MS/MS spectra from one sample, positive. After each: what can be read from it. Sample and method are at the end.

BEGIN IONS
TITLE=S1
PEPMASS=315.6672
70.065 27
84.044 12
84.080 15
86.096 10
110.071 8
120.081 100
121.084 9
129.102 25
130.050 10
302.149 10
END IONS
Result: Fragments with one fitting formula: 110.071 C5H8N3+, 86.096 C5H12N+, 84.080 C5H10N+, 84.044 C4H6NO+, 70.065 C4H8N+. Formula: undetermined. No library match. Retention time: 176 s.

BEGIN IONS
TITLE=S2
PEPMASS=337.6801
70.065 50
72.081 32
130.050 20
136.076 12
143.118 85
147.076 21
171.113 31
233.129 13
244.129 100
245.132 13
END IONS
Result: Fragments with one fitting formula: 136.076 C8H10NO+, 130.050 C5H8NO3+, 72.081 C4H10N+, 70.065 C4H8N+. Formula: undetermined. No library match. Retention time: 178 s.

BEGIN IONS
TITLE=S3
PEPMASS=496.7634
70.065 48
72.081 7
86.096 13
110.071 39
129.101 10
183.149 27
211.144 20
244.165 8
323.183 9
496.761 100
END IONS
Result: Fragments with one fitting formula: 110.071 C5H8N3+, 86.096 C5H12N+, 72.081 C4H10N+, 70.065 C4H8N+. Formula: undetermined. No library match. Retention time: 178 s.

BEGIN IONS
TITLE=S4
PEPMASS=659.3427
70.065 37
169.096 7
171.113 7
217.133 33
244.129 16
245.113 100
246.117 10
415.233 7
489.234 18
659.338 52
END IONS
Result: [M+H]+ of C32H46N6O9; a weak lead is CC(NC(=O)C(N)C(C)C)C(=O)N1CCCC1C(=O)NC(Cc1ccccc1)C(=O)N1CCCC1C(=O)NC(CCC(=O)O)C(=O)O or something close to it. Retention time: 186 s.
Structure candidates for C32H46N6O9 [M+H]+, most likely first: CC(NC(=O)C(N)C(C)C)C(=O)N1CCCC1C(=O)NC(Cc1ccccc1)C(=O)N1CCCC1C(=O)NC(CCC(=O)O)C(=O)O: 39%; not listed: 61%
Annotated peaks: 70.065 C4H8N+; 169.096 C8H13N2O2+; 171.113 C8H15N2O2+; 217.133 C13H17N2O+; 244.129 C10H18N3O4+; 245.113 C10H17N2O5+; 489.234 C24H33N4O7+; 659.338 C32H47N6O9+ (precursor)

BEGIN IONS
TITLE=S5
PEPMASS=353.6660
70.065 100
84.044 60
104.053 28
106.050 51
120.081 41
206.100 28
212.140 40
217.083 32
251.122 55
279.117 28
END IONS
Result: Fragments with one fitting formula: 120.081 C8H10N+, 106.050 C3H8NO3+, 84.044 C4H6NO+, 70.065 C4H8N+. Formula: undetermined. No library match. Retention time: 189 s.

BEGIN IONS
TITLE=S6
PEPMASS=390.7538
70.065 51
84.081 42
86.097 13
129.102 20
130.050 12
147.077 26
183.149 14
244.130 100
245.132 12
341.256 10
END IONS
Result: Fragments with one fitting formula: 147.077 C5H11N2O3+, 130.050 C5H8NO3+, 129.102 C6H13N2O+, 86.097 C5H12N+, 84.081 C5H10N+, 70.065 C4H8N+. Formula: undetermined. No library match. Retention time: 191 s.

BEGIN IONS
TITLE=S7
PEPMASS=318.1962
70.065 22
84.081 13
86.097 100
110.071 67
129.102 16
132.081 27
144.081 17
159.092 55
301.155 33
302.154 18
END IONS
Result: Fragments with one fitting formula: 159.092 C10H11N2+, 144.081 C10H10N+, 132.081 C9H10N+, 129.102 C6H13N2O+, 110.071 C5H8N3+, 86.097 C5H12N+, 84.081 C5H10N+, 70.065 C4H8N+. Formula: undetermined. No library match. Retention time: 192 s.

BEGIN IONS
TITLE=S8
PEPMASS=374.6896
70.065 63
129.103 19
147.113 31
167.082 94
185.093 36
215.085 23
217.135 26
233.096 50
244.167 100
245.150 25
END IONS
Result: Fragments with one fitting formula: 147.113 C6H15N2O2+, 70.065 C4H8N+. Formula: undetermined. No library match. Retention time: 194 s.

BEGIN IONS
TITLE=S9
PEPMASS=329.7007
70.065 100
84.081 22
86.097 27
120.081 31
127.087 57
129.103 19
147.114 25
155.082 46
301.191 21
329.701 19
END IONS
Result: Fragments with one fitting formula: 127.087 C6H11N2O+, 120.081 C8H10N+, 86.097 C5H12N+, 84.081 C5H10N+, 70.065 C4H8N+. Formula: undetermined. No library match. Retention time: 194 s.

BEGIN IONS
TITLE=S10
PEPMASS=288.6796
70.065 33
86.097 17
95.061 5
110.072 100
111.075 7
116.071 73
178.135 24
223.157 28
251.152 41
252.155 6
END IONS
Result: Fragments with one fitting formula: 86.097 C5H12N+, 70.065 C4H8N+. Formula: undetermined. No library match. Retention time: 196 s.

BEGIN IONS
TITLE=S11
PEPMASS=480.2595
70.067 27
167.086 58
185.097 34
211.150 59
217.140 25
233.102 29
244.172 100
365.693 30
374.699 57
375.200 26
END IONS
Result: Fragments with one fitting formula: 167.086 C13H11+. Formula: undetermined. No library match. Retention time: 215 s.

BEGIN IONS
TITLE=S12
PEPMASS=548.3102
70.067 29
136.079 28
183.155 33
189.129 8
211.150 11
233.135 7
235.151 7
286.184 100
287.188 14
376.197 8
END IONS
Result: Ion formula C27H42N5O7+; adduct and structure open. A better scan would help confirm this. Much of the strong signal is not assigned to this ion. Retention time: 216 s.

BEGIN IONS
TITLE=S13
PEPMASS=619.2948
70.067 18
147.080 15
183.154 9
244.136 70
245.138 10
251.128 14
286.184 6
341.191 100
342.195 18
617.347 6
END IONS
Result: Ion C29H43N6O7S+, likely [M+H]+ of C29H42N6O7S; structure open. A better scan would help confirm this. Retention time: 216 s.
Structure candidates for C29H42N6O7S [M+H]+, most likely first: CSCCC(N)C(=O)NC(Cc1ccccc1)C(=O)N1CCCC1C(=O)N1CCCC1C(=O)NC(CCC(N)=O)C(=O)O (in silico): 11%; not listed: 89%
Annotated peaks: 147.080 C10H11O+; 244.136 C12H22NO2S+; 286.184 C15H28NO2S+

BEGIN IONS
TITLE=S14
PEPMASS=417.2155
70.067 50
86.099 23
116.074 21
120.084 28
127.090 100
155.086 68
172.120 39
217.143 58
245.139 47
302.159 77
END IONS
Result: Ion C21H29N4O5+, likely [M+H]+ of C21H28N4O5; structure open. Retention time: 216 s.
Structure candidates for C21H28N4O5 [M+H]+, most likely first: NCC(=O)N1CCCC1C(=O)NC(Cc1ccccc1)C(=O)N1CCCC1C(=O)O (in silico): 12%; O=C(CNC(=O)C1CCCN1)NC(Cc1ccccc1)C(=O)N1CCCC1C(=O)O (in silico): 3%; not listed: 85%
Annotated peaks: 155.086 C12H11+; 217.143 C11H21O4+; 302.159 C12H22N4O5+•

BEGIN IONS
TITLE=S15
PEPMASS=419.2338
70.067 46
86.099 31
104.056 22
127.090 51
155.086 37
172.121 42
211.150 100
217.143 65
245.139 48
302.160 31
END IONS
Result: Ion formula probably C18H35N4O5S+. A better scan would help confirm this. Retention time: 218 s.

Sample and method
Sample origin: Burkholderia
MS platform: impact
Extract: solid-phase extraction
Medium: LB
Strain: Burkholderia cenocepacia J2315
Genotype: hmgA variant
Title: Burkholderia trimethoprim LB
